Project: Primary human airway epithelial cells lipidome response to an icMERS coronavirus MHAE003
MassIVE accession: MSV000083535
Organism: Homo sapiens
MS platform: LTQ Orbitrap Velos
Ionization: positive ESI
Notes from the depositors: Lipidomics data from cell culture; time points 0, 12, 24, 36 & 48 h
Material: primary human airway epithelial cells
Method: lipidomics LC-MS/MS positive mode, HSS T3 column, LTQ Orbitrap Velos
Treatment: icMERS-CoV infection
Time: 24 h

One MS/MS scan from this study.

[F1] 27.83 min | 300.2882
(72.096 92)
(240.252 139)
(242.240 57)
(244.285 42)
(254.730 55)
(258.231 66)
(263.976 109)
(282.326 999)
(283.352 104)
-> Ion formula C18H38NO2+; adduct and structure open. Some main peaks are unassigned, so the spectrum may be mixed.
